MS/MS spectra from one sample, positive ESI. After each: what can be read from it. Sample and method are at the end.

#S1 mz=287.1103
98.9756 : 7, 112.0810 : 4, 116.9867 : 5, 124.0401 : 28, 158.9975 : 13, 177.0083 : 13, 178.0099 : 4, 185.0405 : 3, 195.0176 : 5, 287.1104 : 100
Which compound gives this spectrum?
Ion formula probably C11H20NaO7+. Another ion of the same compound would help confirm this. It comes off at 0.4 min.

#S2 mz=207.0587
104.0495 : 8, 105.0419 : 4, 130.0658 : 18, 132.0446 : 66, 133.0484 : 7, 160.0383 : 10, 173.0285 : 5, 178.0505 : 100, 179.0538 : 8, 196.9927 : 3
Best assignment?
Ion formula C10H11N2OS+; adduct and structure open. A better scan would help confirm this. Much of the strong signal is not assigned to this ion. It comes off at 1.1 min.

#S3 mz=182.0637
79.0540 : 3, 91.0542 : 100 C7H7+ (C2H5NOS lost), 92.0571 : 7, 95.0472 : 5, 97.9690 : 3, 103.0544 : 45 C8H7+ (CH5NOS lost), 104.0514 : 7, 105.0439 : 7, 105.0691 : 8 C8H9+ (CH3NOS lost), 106.0498 : 3, 107.0507 : 2, 115.0531 : 10, 116.0584 : 3, 130.0659 : 31 C9H8N+ (H4OS lost), 131.0692 : 3, 147.0247 : 3
Identity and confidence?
Ion formula probably C9H12NOS+. This spectrum alone may not be enough to confirm it. (p = 0.80). It comes off at 1.1 min.
Ranked candidates for C9H11NOS [M+H]+: N-hydroxy-3-phenylpropanethioamide, ONC(=S)CCc1ccccc1: 35%; something else: 65%

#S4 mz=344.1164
85.0287 : 8 C4H5O2+, 91.0548 : 14 C7H7+, 97.0284 : 4 C5H5O2+, 103.0541 : 11 C8H7+, 105.0698 : 48 C8H9+, 106.0729 : 4, 115.0542 : 5 C9H7+, 127.0388 : 5 C6H7O3+, 130.0652 : 96 C9H8N+, 131.0682 : 10, 145.0495 : 6 C6H9O4+, 148.0761 : 4, 149.0419 : 13 C9H9S+, 164.0526 : 3, 182.0638 : 100 C9H12NOS+, 183.0673 : 9, 184.0601 : 4
Which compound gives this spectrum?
[M+H]+ of C15H21NO6S; a weak lead is Desulfogluconasturtiin, OCC1OC(SC(CCc2ccccc2)=NO)C(O)C(O)C1O or something close to it. Class: Organooxygen compounds. (p = 0.53). It comes off at 1.1 min.
Ranked candidates for C15H21NO6S [M+H]+: Desulfogluconasturtiin, OCC1OC(SC(CCc2ccccc2)=NO)C(O)C(O)C1O: 43%; something else: 57%

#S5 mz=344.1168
85.0283 : 7 C4H5O2+, 91.0543 : 15 C7H7+, 97.0290 : 5 C5H5O2+, 103.0541 : 8 C8H7+, 105.0700 : 46 C8H9+, 106.0741 : 4, 109.0285 : 2, 115.0549 : 5 C9H7+, 127.0392 : 6 C6H7O3+, 130.0651 : 100 C9H8N+, 131.0681 : 10, 145.0493 : 7 C6H9O4+, 148.0748 : 4, 149.0420 : 11 C9H9S+, 164.0537 : 3, 182.0636 : 89 C9H12NOS+, 183.0662 : 8, 184.0596 : 3
Identity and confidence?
[M+H]+ of C15H21NO6S; a weak lead is Desulfogluconasturtiin, OCC1OC(SC(CCc2ccccc2)=NO)C(O)C(O)C1O or something close to it. Class: Organooxygen compounds. (p = 0.53). It comes off at 1.6 min.
Ranked candidates for C15H21NO6S [M+H]+: Desulfogluconasturtiin, OCC1OC(SC(CCc2ccccc2)=NO)C(O)C(O)C1O: 43%; something else: 57%

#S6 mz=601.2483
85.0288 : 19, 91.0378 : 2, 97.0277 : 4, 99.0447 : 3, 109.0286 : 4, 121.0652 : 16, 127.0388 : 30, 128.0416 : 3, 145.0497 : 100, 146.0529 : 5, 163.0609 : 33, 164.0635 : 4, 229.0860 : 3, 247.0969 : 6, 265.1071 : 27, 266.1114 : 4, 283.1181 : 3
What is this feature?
Low-mass fragments fit 145.0497 C6H9O4+, 127.0388 C6H7O3+, 121.0652 C8H9O+, 85.0288 C4H5O2+. It comes off at 1.7 min.

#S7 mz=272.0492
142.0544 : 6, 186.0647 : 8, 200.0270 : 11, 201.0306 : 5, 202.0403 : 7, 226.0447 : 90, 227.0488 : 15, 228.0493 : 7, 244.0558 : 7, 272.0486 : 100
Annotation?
Ion formula C13H10N3O2S+; adduct and structure open. It comes off at 2.3 min.

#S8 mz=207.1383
67.0547 : 14 C5H7+, 79.0546 : 10 C6H7+, 81.0706 : 10 C6H9+, 91.0538 : 23 C7H7+, 93.0694 : 17 C7H9+, 95.0500 : 9 C6H7O+, 95.0854 : 100 C7H11+, 105.0713 : 31, 107.0864 : 18 C8H11+, 119.0841 : 24, 121.1007 : 14 C9H13+ (C4H6O2 lost), 123.0802 : 36 C8H11O+ (C5H8O lost), 131.0854 : 13 C10H11+ (C3H8O2 lost), 147.0757 : 9, 149.0958 : 31 C10H13O+ (C3H6O lost), 161.1324 : 8 C12H17+ (CH2O2 lost), 165.1322 : 10, 174.1042 : 9
What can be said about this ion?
C13H19O2+; most likely C13H18O2 as [M+H]+. No structure assigned. (p = 0.81). It comes off at 3.2 min.
Ranked candidates for C13H18O2 [M+H]+: 4-Oxo-b-ionone, CC(=O)C=CC1=C(C)C(=O)CCC1(C)C: 6%; 3,5,5-trimethyl-4-[(E)-3-oxobut-1-enyl]cyclohex-3-en-1-one, CC(=O)C=CC1=C(C)CC(=O)CC1(C)C: 4%; something else: 90%

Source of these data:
Source given for the study: food metagenome
Instrument: maXis
Setting: solid material, frozen
Method: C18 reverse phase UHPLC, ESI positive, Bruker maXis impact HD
Food category: food_source_plant
Material: Watercress_raw
Extract: ethanol-water (19:1)
Project: GFOP - Food - Beverage - Data set 1
Tags: GFOP, Food, Beverage, FoodOmics, untargeted metabolomics
